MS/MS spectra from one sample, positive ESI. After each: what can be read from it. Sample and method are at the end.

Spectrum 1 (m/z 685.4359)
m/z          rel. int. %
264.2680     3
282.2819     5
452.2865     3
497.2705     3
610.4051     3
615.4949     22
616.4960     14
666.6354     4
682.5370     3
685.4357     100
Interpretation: Best ion formula, uncertain: C42H63NaO4P+. This scan alone may not settle the call. Eluted at 11.5 min.

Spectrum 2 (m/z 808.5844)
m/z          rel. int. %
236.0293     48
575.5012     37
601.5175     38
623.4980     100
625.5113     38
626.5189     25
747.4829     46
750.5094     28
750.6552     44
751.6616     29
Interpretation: A weak lead: PC 36:2, C44H84NO8P, [M+Na]+. This scan alone may not settle the call. (p = 0.52). Eluted at 11.8 min.
Fragment ions: m/z 236.0293 C5H12NNaO6P+

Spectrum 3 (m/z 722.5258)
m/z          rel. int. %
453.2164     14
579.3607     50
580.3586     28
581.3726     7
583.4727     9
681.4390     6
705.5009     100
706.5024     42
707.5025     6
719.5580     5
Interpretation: Best ion formula, uncertain: C45H73NO4P+. This ion alone may not settle the call. (p = 0.68). Eluted at 11.3 min.
Fragment ions: m/z 453.2164 C27H34O4P+; m/z 579.3607 C36H52O4P+; m/z 581.3726 C36H54O4P+; m/z 705.5009 C45H70O4P+

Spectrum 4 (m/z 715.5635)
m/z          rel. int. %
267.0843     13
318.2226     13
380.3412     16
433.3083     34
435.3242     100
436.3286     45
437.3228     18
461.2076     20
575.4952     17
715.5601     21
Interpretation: Best ion formula, uncertain: C46H76NaO4+. (p = 0.57). Eluted at 11.5 min.

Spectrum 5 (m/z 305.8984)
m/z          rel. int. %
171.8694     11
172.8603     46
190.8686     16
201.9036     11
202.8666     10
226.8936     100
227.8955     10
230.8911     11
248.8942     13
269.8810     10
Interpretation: Reads as inorganic or metal-containing ion. (p = 0.65). Eluted at 12.3 min.

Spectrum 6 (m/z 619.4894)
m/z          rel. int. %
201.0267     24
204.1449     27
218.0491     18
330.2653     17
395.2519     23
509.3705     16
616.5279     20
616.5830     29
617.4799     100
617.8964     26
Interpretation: Best ion formula, uncertain: C38H67O6+. This scan alone may not settle the call. Eluted at 11.3 min.

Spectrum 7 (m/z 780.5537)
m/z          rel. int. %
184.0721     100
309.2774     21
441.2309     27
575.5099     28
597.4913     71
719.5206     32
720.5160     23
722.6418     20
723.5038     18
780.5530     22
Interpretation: Probably PC 36:5, C44H78NO8P, as [M+H]+. (p = 0.74). Eluted at 12.0 min.
Fragment ions: m/z 184.0721 C9H12O4+•; m/z 309.2774 C20H37O2+; m/z 597.4913 C42H63NO+•; m/z 719.5206 C42H74NO6P+•; m/z 780.5530 C44H79NO8P+ precursor

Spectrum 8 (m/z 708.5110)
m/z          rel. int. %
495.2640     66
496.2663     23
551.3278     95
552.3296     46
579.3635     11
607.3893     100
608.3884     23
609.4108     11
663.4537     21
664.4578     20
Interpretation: Precursor loses C2H7N to 663.4537. Candidate ion formulas, none certain: C44H71NO4P+ (57% of fragment height). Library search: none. Eluted at 11.4 min.

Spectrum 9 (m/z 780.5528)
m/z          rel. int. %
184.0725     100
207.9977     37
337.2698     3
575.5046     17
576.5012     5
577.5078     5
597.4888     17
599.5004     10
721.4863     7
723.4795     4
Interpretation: Best ion formula, uncertain: C42H80NNaO8P+. This ion alone may not settle the call. (p = 0.75). Eluted at 12.2 min.
Fragment ions: m/z 207.9977 C3H8NNaO6P+; m/z 575.5046 C37H67O4+; m/z 597.4888 C39H65O4+

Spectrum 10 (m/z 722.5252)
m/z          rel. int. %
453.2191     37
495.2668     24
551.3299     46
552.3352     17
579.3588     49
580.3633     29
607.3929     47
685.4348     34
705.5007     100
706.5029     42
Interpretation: Best ion formula, uncertain: C45H73NO4P+. This ion alone may not settle the call. (p = 0.56). Eluted at 11.3 min.
Fragment ions: m/z 453.2191 C27H34O4P+; m/z 495.2668 C30H40O4P+; m/z 551.3299 C34H48O4P+; m/z 579.3588 C36H52O4P+; m/z 607.3929 C38H56O4P+; m/z 705.5007 C45H70O4P+

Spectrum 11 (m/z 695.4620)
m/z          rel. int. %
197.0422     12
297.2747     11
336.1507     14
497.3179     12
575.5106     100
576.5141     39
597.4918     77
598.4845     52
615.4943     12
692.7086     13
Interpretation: The ion is C37H69NaO8P+. Some main peaks are unassigned, so the spectrum may be mixed. Eluted at 12.0 min.

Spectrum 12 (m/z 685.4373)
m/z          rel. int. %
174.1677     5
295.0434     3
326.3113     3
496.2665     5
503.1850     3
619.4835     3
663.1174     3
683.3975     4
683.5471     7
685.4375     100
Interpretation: Best ion formula, uncertain: C42H63NaO4P+. This scan alone may not settle the call. Eluted at 11.3 min.

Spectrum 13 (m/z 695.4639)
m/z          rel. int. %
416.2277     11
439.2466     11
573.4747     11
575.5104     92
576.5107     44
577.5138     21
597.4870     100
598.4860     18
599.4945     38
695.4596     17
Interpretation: Probably PA 36:5, C39H67O8P, as [M+H]+. Eluted at 12.1 min.

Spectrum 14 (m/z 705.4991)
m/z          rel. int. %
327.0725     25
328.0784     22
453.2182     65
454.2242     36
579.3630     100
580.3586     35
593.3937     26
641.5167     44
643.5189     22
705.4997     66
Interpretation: Best ion formula, uncertain: C45H70O4P+. This scan alone may not settle the call. Eluted at 11.6 min.

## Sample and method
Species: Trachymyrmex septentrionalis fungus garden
MS platform: maXis
Method: C18 reversed phase, ESI, maXis Q-TOF
Extract: dichloromethane/methanol
Material: fungus garden
Project: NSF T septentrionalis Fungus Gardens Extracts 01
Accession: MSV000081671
